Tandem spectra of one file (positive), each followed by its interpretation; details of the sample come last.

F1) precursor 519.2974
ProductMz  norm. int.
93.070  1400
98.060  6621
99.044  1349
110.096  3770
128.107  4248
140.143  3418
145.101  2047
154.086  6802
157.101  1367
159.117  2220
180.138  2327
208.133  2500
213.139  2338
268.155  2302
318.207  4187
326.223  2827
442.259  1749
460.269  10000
Ion formula probably C30H39N4O4+. This scan alone may not settle the call. Eluted at 8.4 min.
Peak assignments: m/z 93.070 C7H9+; m/z 98.060 C5H8NO+; m/z 99.044 C5H7O2+; m/z 110.096 C7H12N+; m/z 128.107 C7H14NO+; m/z 140.143 C9H18N+; m/z 145.101 C11H13+; m/z 154.086 C8H12NO2+; m/z 157.101 C12H13+; m/z 159.117 C12H15+; m/z 180.138 C11H18NO+; m/z 208.133 C12H18NO2+; m/z 213.139 C14H17N2+; m/z 268.155 C14H22NO4+; m/z 318.207 C19H28NO3+; m/z 326.223 C20H28N3O+ (loss of C10H11NO3); m/z 442.259 C24H34N4O4+•

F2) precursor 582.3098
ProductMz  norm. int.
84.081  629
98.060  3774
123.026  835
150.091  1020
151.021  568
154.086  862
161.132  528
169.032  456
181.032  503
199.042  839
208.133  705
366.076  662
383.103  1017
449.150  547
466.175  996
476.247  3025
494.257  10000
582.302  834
Fragments with one fitting formula: 161.132 C12H17+, 84.081 C5H10N+. Formula candidates: C30H48NO8S+ (92% of fragment height). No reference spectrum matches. Eluted at 8.3 min.

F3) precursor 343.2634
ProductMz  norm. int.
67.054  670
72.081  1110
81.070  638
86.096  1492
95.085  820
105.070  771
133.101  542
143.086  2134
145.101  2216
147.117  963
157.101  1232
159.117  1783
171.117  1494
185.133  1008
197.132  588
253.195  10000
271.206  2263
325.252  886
Fragments with one fitting formula: 171.117 C13H15+, 159.117 C12H15+, 157.101 C12H13+, 147.117 C11H15+, 145.101 C11H13+, 143.086 C11H11+, 133.101 C10H13+, 105.070 C8H9+, 95.085 C7H11+, 86.096 C5H12N+, 81.070 C6H9+, 72.081 C4H10N+, 67.054 C5H7+. Formula: undetermined. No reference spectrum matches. Eluted at 8.3 min.

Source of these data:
Species: Burkholderia
Instrument: Orbitrap ID-X
Study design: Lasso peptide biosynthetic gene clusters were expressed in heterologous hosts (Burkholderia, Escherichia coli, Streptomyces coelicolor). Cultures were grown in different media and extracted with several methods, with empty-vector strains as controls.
Medium: 2S4G
Extract: butanol
Method: Orbitrap ID-X LC-MS/MS
Title: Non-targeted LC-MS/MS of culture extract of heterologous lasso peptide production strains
